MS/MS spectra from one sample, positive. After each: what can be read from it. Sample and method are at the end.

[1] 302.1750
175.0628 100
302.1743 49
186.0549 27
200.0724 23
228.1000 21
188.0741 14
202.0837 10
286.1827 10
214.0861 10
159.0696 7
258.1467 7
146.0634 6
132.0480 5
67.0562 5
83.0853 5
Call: Likely formula C18H23NO3 ([M+H]+, ion C18H24NO3+). Retention 6.7 min.
Peak formulas, by exact mass: m/z 83.0853 C6H11+; m/z 175.0628 C10H9NO2+•; m/z 186.0549 C11H8NO2+ loss of C7H16O; m/z 214.0861 C13H12NO2+ loss of C5H12O; m/z 302.1743 precursor

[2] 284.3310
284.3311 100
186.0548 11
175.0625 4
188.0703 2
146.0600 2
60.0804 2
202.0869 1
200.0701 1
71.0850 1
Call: Tentative composition C19H42N+. Retention 6.7 min.

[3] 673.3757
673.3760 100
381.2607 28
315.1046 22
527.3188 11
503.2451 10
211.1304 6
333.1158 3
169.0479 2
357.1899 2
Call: Tentatively Rha-Rha-C10-C10, CCCCCCCC(CC(=O)O)OC(=O)CC(CCCCCCC)OC1OC(C)C(O)C(O)C1OC1OC(C)C(O)C(O)C1O or a related isomer (C32H58O13, [M+Na]+). Retention 6.7 min.
Candidates for C32H58O13 [M+Na]+, with the chance of each: 0.66 Rha-Rha-C10-C10, CCCCCCCC(CC(=O)O)OC(=O)CC(CCCCCCC)OC1OC(C)C(O)C(O)C1OC1OC(C)C(O)C(O)C1O; 0.06 CCCCCCCC(CC(=O)O)OC(=O)CC(CCCCCCC)OC1OC(C)C(O)C(OC2OC(C)C(O)C(O)C2O)C1O; 0.05 CCCCCCCC(CC(=O)O)OC(=O)CC(CCCCCCC)OC1(OC2OC(C)C(O)C(O)C2O)COC(C)C(O)C1O; 0.04 CCCCCC(C)C(CC(=O)O)OC(=O)CC(OC1OC(C)C(O)C(O)C1OC1OC(C)C(O)C(O)C1O)C(C)CCCCC; 0.19 not listed
Peak formulas, by exact mass: m/z 211.1304 C10H20NaO3+; m/z 315.1046 C12H20NaO8+; m/z 333.1158 C12H22NaO9+; m/z 357.1899 C18H29O7+; m/z 381.2607 C20H38NaO5+; m/z 503.2451 C22H40NaO11+ loss of C10H18O2; m/z 527.3188 C26H48NaO9+ loss of C6H10O4; m/z 673.3760 precursor

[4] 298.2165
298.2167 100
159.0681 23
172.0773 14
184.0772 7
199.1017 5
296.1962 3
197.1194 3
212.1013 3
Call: Composition C20H28NO+; not identified further. A better scan would help confirm this. Retention 6.9 min.

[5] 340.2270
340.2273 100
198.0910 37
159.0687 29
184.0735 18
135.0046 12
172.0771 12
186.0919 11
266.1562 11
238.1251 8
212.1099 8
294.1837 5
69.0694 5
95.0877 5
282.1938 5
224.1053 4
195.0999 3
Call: Mass differences fit C2H6O to 294.1837. Fragments with one fitting formula: 69.0694 C5H9+. Retention 7.0 min.

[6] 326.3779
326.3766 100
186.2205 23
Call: Composition C22H48N+; not identified further. Likely class: Organonitrogen compounds. A better scan would help confirm this. Retention 7.1 min.
Peak formulas, by exact mass: m/z 186.2205 C12H28N+ loss of C10H20; m/z 326.3766 precursor

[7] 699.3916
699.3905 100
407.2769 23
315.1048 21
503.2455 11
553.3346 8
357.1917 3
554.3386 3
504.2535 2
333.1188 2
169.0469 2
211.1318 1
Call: Likely formula C34H60O13 ([M+Na]+, ion C34H60NaO13+). Likely class: Fatty Acyls. Retention 7.1 min.
Candidates for C34H60O13 [M+Na]+, with the chance of each: 0.12 CCCCCCCC=CC(CC(=O)O)OC(=O)CC(CCCCCCC)OC1OC(C)C(O)C(O)C1OC1OC(C)C(O)C(O)C1O (in silico); 0.88 not listed
Peak formulas, by exact mass: m/z 169.0469 C6H10NaO4+; m/z 211.1318 C12H19O3+; m/z 315.1048 C12H20NaO8+; m/z 407.2769 C22H40NaO5+; m/z 503.2455 C22H40NaO11+ loss of C12H20O2; m/z 553.3346 C28H50NaO9+ loss of C6H10O4; m/z 699.3905 precursor

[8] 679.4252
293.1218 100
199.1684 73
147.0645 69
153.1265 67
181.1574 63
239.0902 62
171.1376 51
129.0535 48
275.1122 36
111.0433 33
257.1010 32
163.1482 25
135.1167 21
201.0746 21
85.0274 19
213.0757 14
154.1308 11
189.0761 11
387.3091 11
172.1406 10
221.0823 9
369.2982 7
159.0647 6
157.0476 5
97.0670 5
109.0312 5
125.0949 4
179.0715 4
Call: Tentatively CCCCCCCCCC(CC(=O)OC(CCCCCCC)CC(=O)O)OC1OC(C)C(O)C(O)C1OC1OC(C)C(O)C(O)C1O or a related isomer (C34H62O13, [M+H]+). Likely class: Fatty Acyls. Retention 7.4 min.
Candidates for C34H62O13 [M+H]+, with the chance of each: 0.18 CCCCCCCCCC(CC(=O)OC(CCCCCCC)CC(=O)O)OC1OC(C)C(O)C(O)C1OC1OC(C)C(O)C(O)C1O; 0.14 CCCCCCCCCC(CC(=O)O)OC(=O)CC(CCCCCCC)OC1OC(C)C(O)C(O)C1OC1OC(C)C(O)C(O)C1O; 0.68 not listed
Peak formulas, by exact mass: m/z 85.0274 C4H5O2+; m/z 111.0433 C6H7O2+; m/z 125.0949 C8H13O+; m/z 129.0535 C6H9O3+; m/z 135.1167 C10H15+; m/z 147.0645 C6H11O4+; m/z 153.1265 C10H17O+; m/z 159.0647 C7H11O4+; m/z 163.1482 C12H19+; m/z 171.1376 C10H19O2+; m/z 181.1574 C12H21O+; m/z 189.0761 C8H13O5+; m/z 199.1684 C12H23O2+; m/z 201.0746 C9H13O5+; m/z 213.0757 C10H13O5+; m/z 239.0902 C12H15O5+; m/z 257.1010 C12H17O6+; m/z 275.1122 C12H19O7+; m/z 293.1218 C12H21O8+; m/z 369.2982 C22H41O4+; m/z 387.3091 C22H43O5+

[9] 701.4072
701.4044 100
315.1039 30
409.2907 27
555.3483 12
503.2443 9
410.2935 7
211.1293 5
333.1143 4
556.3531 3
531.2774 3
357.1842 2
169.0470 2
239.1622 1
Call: Tentatively CCCCCCCCCC(CC(=O)O)OC(=O)CC(CCCCCCC)OC1OC(C)C(O)C(O)C1OC1OC(C)C(O)C(O)C1O or a related isomer (C34H62O13, [M+Na]+). Retention 7.4 min.
Candidates for C34H62O13 [M+Na]+, with the chance of each: 0.38 CCCCCCCCCC(CC(=O)O)OC(=O)CC(CCCCCCC)OC1OC(C)C(O)C(O)C1OC1OC(C)C(O)C(O)C1O; 0.62 not listed
Peak formulas, by exact mass: m/z 169.0470 C6H10NaO4+; m/z 211.1293 C10H20NaO3+; m/z 239.1622 C12H24NaO3+; m/z 315.1039 C12H20NaO8+; m/z 333.1143 C12H22NaO9+; m/z 357.1842 C25H25O2+; m/z 409.2907 C22H42NaO5+; m/z 503.2443 C22H40NaO11+ loss of C12H22O2; m/z 555.3483 C28H52NaO9+ loss of C6H10O4; m/z 701.4044 precursor

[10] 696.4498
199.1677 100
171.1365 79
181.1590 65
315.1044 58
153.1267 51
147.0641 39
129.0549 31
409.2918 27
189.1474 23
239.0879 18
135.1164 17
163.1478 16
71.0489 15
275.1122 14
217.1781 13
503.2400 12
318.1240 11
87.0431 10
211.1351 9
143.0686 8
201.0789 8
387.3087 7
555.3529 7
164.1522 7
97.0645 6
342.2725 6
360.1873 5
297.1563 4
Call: Composition C34H66NO13+; not identified further. Retention 7.5 min.

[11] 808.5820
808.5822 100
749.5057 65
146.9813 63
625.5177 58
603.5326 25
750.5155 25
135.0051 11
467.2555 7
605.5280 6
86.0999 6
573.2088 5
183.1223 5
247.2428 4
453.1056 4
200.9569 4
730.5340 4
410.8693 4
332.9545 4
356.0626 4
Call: Composition C44H84NNaO8P+; not identified further. Likely class: Glycerophospholipids. Retention 7.8 min.
Peak formulas, by exact mass: m/z 135.0051 C5H4NaO3+; m/z 146.9813 C2H5NaO4P+; m/z 605.5280 C42H69O2+; m/z 625.5177 C41H69O4+ loss of C3H15NNaO4P; m/z 730.5340 C38H78NNaO8P+ loss of C6H6; m/z 749.5057 C41H75NaO8P+ loss of C3H9N; m/z 750.5155 C41H76NaO8P+•; m/z 808.5822 precursor

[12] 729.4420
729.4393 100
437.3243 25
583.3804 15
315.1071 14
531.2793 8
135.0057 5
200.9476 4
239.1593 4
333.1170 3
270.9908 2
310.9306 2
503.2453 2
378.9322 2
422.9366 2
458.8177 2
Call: Likely formula C36H66O13 ([M+Na]+, ion C36H66NaO13+). Retention 8.2 min.
Candidates for C36H66O13 [M+Na]+, with the chance of each: 0.48 CCCCCCCCCC(CC(=O)O)OC(=O)CC(CCCCCCCCC)OC1OC(C)C(O)C(O)C1OC1OC(C)C(O)C(O)C1O; 0.52 not listed
Peak formulas, by exact mass: m/z 135.0057 C5H4NaO3+; m/z 270.9908 C4H8NaO12+; m/z 315.1071 C14H19O8+; m/z 333.1170 C14H21O9+; m/z 437.3243 C26H45O5+; m/z 503.2453 C22H40NaO11+; m/z 531.2793 C26H43O11+ loss of C10H23NaO2; m/z 583.3804 C30H56NaO9+ loss of C6H10O4; m/z 729.4393 precursor

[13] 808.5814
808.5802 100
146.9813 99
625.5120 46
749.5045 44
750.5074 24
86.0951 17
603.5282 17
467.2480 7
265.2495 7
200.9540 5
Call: Composition C44H84NNaO8P+; not identified further. Retention 8.6 min.

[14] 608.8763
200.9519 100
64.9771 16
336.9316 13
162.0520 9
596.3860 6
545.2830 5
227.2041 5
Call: Reads as inorganic or metal-containing ion. Retention 8.6 min.

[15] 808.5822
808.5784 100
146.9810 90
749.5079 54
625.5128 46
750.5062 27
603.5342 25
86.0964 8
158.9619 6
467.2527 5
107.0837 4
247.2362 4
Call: Composition C44H84NNaO8P+; not identified further. Likely class: Glycerophospholipids. Retention 9.5 min.
Peak formulas, by exact mass: m/z 86.0964 C5H12N+; m/z 146.9810 C2H5NaO4P+; m/z 467.2527 C23H41NaO6P+; m/z 603.5342 C39H71O4+; m/z 749.5079 C41H75NaO8P+ loss of C3H9N; m/z 808.5784 precursor

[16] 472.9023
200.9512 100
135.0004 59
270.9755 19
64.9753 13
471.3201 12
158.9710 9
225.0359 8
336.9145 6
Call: Reads as inorganic or metal-containing ion. Retention 10.0 min.

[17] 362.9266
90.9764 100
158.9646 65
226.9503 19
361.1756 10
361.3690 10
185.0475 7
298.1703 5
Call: Reads as inorganic or metal-containing ion. Retention 10.2 min.

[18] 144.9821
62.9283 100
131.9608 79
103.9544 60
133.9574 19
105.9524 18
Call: Reads as inorganic or metal-containing ion. Retention 10.6 min.

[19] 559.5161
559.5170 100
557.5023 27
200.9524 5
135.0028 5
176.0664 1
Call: Reads as inorganic or metal-containing ion. Retention 10.9 min.

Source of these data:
Organism: Pseudomonas aeruginosa
Instrument: impact HD
Strain: mFLRO1 (mucoid clinical isolate)
Medium: dialyzed mucin SCFM2 artificial sputum medium
Time: 48 h
Material: culture in artificial sputum medium
Title: Pseudomonas aeruginosa Strains in dBSM SCFM2
MassIVE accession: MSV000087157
